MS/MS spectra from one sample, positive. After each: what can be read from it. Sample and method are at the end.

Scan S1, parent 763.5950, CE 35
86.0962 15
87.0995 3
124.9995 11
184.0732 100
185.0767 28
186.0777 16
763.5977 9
Tentative composition C41H84N2O8P+. Retention time: 5.7 min.
Peak assignments: m/z 763.5977 precursor; m/z 184.0732 C5H15NO4P+; m/z 124.9995 C2H6O4P+; m/z 86.0962 C5H12N+

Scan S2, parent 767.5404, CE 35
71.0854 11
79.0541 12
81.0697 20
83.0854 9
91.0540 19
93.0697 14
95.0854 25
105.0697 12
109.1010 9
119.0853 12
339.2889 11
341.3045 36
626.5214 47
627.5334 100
Composition C43H77NO8P+; not identified further. Likely class: Glycerophospholipids. The selected precursor is its M+1 isotope peak. Retention time: 5.9 min.

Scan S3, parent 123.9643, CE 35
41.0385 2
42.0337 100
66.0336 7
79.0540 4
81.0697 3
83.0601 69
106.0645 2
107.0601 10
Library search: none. Formula: undetermined. The spectrum may be mixed. Retention time: 5.9 min.

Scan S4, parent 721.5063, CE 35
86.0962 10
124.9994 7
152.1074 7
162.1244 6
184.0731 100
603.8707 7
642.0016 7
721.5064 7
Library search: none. Ranked ion formulas (unconfirmed): C44H70N2O4P+ (score 0.13, explains 80%). Small ions: 86.0962 C5H12N+. Retention time: 7.3 min.

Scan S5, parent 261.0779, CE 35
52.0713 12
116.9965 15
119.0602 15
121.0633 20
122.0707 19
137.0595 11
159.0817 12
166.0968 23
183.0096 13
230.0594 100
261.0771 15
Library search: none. Formula: undetermined. Small ions: 137.0595 C8H9O2+, 122.0707 C6H8N3+, 119.0602 C7H7N2+. Retention time: 7.8 min.

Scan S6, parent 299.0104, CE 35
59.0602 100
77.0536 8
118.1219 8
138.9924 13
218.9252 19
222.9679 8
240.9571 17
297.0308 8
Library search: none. Formula: undetermined. Small ions: 59.0602 C2H7N2+. Retention time: 7.9 min.

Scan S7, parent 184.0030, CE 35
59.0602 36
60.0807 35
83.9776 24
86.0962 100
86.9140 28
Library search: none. Formula: undetermined. Retention time: 7.9 min.

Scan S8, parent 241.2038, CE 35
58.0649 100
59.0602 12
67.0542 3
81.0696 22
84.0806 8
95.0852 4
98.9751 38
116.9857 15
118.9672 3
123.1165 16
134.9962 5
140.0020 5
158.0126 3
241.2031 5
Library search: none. Formula: undetermined. Small ions: 84.0806 C5H10N+, 59.0602 C2H7N2+, 58.0649 C3H8N+. Retention time: 8.3 min.

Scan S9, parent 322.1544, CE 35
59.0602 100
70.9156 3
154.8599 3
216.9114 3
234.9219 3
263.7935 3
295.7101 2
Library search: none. Ranked ion formulas (unconfirmed): C19H20N3O2+ (score 0.13, explains 50%). Small ions: 59.0602 C2H7N2+. Retention time: 8.4 min.

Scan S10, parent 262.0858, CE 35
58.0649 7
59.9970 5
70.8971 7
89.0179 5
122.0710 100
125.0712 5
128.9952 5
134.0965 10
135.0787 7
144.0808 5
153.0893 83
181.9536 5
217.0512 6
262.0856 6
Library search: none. Ranked ion formulas (unconfirmed): C9H16N3O4S+ (score 0.76, explains 62%). Assuming C9H16N3O4S+: fragments: 134.0965 C9H12N+, 125.0712 C6H9N2O+, 122.0710 C6H8N3+, 58.0649 C3H8N+. Retention time: 8.6 min.

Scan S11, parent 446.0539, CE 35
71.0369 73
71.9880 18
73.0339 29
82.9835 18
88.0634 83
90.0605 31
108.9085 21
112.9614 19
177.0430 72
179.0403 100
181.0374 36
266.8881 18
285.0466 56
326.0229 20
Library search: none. Formula: undetermined. Retention time: 8.7 min.

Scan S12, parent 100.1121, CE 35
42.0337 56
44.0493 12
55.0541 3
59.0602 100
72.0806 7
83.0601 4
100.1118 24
C6H14N+; most likely C6H13N as [M+H]+. No structure assigned. Much of the strong signal is not assigned to this ion. Retention time: 9.0 min.

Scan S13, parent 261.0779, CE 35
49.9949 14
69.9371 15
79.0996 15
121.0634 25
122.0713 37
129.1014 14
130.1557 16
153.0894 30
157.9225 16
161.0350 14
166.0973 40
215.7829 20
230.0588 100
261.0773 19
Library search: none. Formula: undetermined. Small ions: 122.0713 C6H8N3+. Retention time: 9.0 min.

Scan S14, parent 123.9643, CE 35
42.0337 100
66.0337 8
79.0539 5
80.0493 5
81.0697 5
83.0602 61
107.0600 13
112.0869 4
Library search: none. Formula: undetermined. The spectrum may be mixed. Retention time: 9.1 min.

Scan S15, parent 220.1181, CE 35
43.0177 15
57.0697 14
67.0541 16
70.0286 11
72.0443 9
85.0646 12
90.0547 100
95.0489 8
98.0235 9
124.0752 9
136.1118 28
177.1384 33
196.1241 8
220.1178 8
Tentatively pantothenic acid, CC(C)(CO)C(O)C(=O)NCCC(=O)O or a related isomer (C9H17NO5, [M+H]+). Retention time: 9.2 min.
Peak assignments: m/z 220.1178 precursor; m/z 124.0752 C7H10NO+ (C2H8O4 lost); m/z 98.0235 C4H4NO2+; m/z 95.0489 C6H7O+; m/z 90.0547 C3H8NO2+; m/z 85.0646 C5H9O+; m/z 72.0443 C3H6NO+; m/z 70.0286 C3H4NO+; m/z 67.0541 C5H7+; m/z 57.0697 C4H9+; m/z 43.0177 C2H3O+
Chance of each structure for C9H17NO5 [M+H]+: pantothenic acid, CC(C)(CO)C(O)C(=O)NCCC(=O)O: 47%; 3-[(2,5-dihydroxy-4-methylpentanoyl)amino]propanoic acid, CC(CO)CC(O)C(=O)NCCC(=O)O: 5%; 3-[(3,5-dihydroxy-3-methylpentanoyl)amino]propanoic acid, CC(O)(CCO)CC(=O)NCCC(=O)O: 5%; 3-[(2,4-dihydroxy-4-methylpentanoyl)amino]propanoic acid, CC(C)(O)CC(O)C(=O)NCCC(=O)O: 4%; something else: 39%

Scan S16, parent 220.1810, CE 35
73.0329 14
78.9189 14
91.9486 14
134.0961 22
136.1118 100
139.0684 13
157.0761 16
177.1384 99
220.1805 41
C13H22N3+; most likely C13H21N3 as [M+H]+. No structure assigned. Retention time: 9.5 min.
Peak assignments: m/z 220.1805 precursor; m/z 177.1384 C11H17N2+ (C2H5N lost); m/z 136.1118 C9H14N+ (C4H8N2 lost); m/z 134.0961 C9H12N+ (C4H10N2 lost)
Chance of each structure for C13H21N3 [M+H]+: CN1CCc2c(c3c(n2C)CCN(C)C3)C1: 14%; 4-(1,3-dimethylimidazolidin-2-yl)-N,N-dimethylaniline, CN(C)c1ccc(C2N(C)CCN2C)cc1: 6%; something else: 80%

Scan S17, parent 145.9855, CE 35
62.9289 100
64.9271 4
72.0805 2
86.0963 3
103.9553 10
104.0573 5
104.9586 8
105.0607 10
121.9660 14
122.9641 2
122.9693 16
Reads as inorganic or metal-containing ion. Retention time: 9.6 min.

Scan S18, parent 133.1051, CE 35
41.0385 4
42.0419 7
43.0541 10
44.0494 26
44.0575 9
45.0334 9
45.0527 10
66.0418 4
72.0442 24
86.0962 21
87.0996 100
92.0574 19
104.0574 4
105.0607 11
Composition C6H14NO2+; not identified further. The selected precursor is its M+1 isotope peak. Retention time: 9.7 min.

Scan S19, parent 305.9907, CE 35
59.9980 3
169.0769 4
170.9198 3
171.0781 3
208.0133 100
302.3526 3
Tentative composition C7H11NNaO7P2+. Retention time: 9.9 min.
Peak assignments: m/z 208.0133 C7H8NNaO3P+ (H3PO4 lost)
Chance of each structure for C7H11NO7P2 [M+Na]+: Risedronate, O=P(O)(O)C(O)(Cc1cccnc1)P(=O)(O)O: 29%; something else: 71%

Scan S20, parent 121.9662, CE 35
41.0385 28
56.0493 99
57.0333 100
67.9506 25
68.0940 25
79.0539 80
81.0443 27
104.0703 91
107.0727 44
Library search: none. Formula: undetermined. The spectrum may be mixed. Retention time: 10.1 min.

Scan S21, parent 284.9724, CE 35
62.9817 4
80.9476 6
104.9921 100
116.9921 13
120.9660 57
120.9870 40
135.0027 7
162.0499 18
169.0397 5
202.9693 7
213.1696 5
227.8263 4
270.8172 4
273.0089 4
Probably not a sample metabolite as such: salt cluster ion, C4H9O8PNa3+. Retention time: 10.4 min.

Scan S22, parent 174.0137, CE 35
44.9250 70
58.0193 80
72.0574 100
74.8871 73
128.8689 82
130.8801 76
Reads as inorganic or metal-containing ion. Retention time: 10.7 min.

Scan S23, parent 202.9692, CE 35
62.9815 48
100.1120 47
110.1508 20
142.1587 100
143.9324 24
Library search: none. Formula: undetermined. Retention time: 10.8 min.

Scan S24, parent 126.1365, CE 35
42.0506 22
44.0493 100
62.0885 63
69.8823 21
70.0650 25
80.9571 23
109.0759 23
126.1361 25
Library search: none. Formula: undetermined. Retention time: 10.8 min.

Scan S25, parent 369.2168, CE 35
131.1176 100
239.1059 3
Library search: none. Ranked ion formulas (unconfirmed): C22H29N2O3+ (score 0.72, explains 80%). If right, neutral C22H28N2O3, [M+H]+. Small ions: 131.1176 C6H15N2O+. Retention time: 11.0 min.

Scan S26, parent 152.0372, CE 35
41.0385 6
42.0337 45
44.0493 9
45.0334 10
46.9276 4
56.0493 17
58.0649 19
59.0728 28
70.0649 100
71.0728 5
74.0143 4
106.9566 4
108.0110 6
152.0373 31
Tentative composition C4H10NO3S+. Possibly formed in the source. Retention time: 11.0 min.
Peak assignments: m/z 152.0373 precursor; m/z 108.0110 C2H6NO2S+ (C2H4O lost); m/z 70.0649 C4H8N+ (H2O3S lost); m/z 58.0649 C3H8N+ (CH2O3S lost); m/z 56.0493 C3H6N+ (CH4O3S lost); m/z 45.0334 C2H5O+; m/z 44.0493 C2H6N+; m/z 42.0337 C2H4N+; m/z 41.0385 C3H5+

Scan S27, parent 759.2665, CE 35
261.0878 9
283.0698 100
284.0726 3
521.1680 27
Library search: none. Ranked ion formulas (unconfirmed): C45H40N2NaO8+ (score 0.35, explains 100%). Retention time: 11.0 min.

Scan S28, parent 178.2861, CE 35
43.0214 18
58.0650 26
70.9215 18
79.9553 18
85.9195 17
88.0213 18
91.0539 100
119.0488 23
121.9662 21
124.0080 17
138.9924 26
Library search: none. Formula: undetermined. Retention time: 11.0 min.

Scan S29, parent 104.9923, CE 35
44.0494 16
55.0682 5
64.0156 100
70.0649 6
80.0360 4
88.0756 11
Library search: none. Formula: undetermined. Retention time: 11.0 min.

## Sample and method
Sample origin: Homo sapiens
Instrument: Thermo Orbitrap Fusion Lumos Tribrid
Study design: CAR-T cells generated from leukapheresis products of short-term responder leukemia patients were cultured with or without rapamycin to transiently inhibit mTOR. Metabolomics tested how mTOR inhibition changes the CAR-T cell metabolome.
This injection: material: CAR-T cells; health: leukemia, short-term responder to CD19 CAR T therapy; method: HILIC positive mode; treatment: rapamycin (mTOR inhibitor)
Data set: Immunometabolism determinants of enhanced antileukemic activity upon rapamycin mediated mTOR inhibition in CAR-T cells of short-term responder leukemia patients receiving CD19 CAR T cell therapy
